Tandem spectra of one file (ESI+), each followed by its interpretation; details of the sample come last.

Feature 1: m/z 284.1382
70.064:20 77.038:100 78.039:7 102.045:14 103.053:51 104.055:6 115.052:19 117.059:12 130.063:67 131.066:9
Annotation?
Likely cyclo(L-Trp-L-Pro), O=C1NC(Cc2c[nH]c3ccccc23)C(=O)N2CCCC12 or a close isomer (C16H17N3O2, [M+H]+). Retention 82 s.
Chance of each structure for C16H17N3O2 [M+H]+: cyclo(L-Trp-L-Pro), O=C1NC(Cc2c[nH]c3ccccc23)C(=O)N2CCCC12 (0.81); other (0.19)
Peaks: 70.064 C4H8N+; 77.038 C6H5+; 103.053 C8H7+ loss of C8H11N3O2

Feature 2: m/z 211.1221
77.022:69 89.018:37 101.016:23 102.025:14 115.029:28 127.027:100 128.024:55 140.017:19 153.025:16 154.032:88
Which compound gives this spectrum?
The ion is C14H15N2+. A better scan would help confirm this. Much of the strong signal is not assigned to this ion. Retention 82 s.

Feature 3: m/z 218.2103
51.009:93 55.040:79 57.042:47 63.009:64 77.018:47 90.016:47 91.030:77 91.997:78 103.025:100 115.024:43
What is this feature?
Tentative composition C12H28NO2+. A better scan would help confirm this. Much of the strong signal is not assigned to this ion. Retention 84 s.

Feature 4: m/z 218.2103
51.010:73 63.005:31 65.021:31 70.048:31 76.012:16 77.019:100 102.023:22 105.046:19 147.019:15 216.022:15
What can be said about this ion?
Tentative composition C12H28NO2+. A better scan would help confirm this. Much of the strong signal is not assigned to this ion. Retention 84 s.

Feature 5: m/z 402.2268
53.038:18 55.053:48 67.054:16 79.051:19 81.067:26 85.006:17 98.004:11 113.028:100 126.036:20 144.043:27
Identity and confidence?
Low-mass fragments fit 55.053 C4H7+. Retention 86 s.

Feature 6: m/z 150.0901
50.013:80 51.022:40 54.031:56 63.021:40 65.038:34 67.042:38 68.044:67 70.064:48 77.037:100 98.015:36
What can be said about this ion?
Tentative composition C9H12NO+. Retention 86 s.

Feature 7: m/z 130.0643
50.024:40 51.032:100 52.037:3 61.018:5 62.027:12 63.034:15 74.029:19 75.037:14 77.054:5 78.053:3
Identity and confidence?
The ion is C9H8N+. A better scan would help confirm this. Much of the strong signal is not assigned to this ion. Retention 88 s.

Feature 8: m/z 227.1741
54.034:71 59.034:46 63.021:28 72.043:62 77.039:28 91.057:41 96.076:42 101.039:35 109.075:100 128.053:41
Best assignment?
Tentative composition C12H23N2O2+. A better scan would help confirm this. Retention 89 s.
Peaks: 54.034 C3H4N+ loss of C9H19NO2; 72.043 C3H6NO+ loss of C9H17NO; 77.039 C6H5+ loss of C6H18N2O2; 101.039 C8H5+ loss of C4H18N2O2; 109.075 C6H9N2+ loss of C6H14O2

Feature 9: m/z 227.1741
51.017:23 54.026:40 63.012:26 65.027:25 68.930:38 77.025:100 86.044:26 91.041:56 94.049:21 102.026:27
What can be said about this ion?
Tentative composition C12H23N2O2+. A better scan would help confirm this. Much of the strong signal is not assigned to this ion. Retention 90 s.

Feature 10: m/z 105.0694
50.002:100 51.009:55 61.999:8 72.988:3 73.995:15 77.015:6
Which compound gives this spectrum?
Tentative composition C8H9+. Much of the strong signal is not assigned to this ion. Retention 91 s.

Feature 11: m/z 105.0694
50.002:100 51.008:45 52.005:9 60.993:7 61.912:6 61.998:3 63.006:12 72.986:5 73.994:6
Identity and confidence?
Tentative composition C8H9+. Much of the strong signal is not assigned to this ion. Retention 91 s.

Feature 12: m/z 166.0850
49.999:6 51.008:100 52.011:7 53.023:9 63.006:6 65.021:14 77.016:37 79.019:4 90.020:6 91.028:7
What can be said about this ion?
The ion is C9H12NO2+. Much of the strong signal is not assigned to this ion. Retention 93 s.

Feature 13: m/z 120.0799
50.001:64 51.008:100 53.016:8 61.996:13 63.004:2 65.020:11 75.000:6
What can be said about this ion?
The ion is C8H10N+. A better scan would help confirm this. Much of the strong signal is not assigned to this ion. Retention 94 s.

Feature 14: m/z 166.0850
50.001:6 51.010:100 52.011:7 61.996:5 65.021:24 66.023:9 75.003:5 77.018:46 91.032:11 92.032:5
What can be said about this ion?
Likely formula C9H11NO2 ([M+H]+, ion C9H12NO2+). Retention 94 s.
Chance of each structure for C9H11NO2 [M+H]+: 4-(Dimethylamino)benzoic acid, CN(C)c1ccc(C(=O)O)cc1 (0.17); Phenylalanine, NC(Cc1ccccc1)C(=O)O (0.11); Methyl 2-(methylamino)benzoate, CNc1ccccc1C(=O)OC (0.03); other (0.69)
Peaks: 50.001 C3N+ loss of C6H12O2

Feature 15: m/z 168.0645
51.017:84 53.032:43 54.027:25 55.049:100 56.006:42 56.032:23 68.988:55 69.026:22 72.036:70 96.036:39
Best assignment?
Tentative composition C8H10NO3+. Much of the strong signal is not assigned to this ion. Retention 95 s.

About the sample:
Organism or sample type: Antarctic bacteria
Acquired on: Agilent QTOF
Study design: Antarctic bacterial strains were grown in several culture media and exposed to elicitors (sodium nitroprusside, lipopolysaccharide, coculture) to activate silent secondary metabolite production. Ethyl acetate extracts were profiled by LC-QTOF-MS/MS and molecular networking, with uninoculated media as controls.
Medium: YES
Dataset: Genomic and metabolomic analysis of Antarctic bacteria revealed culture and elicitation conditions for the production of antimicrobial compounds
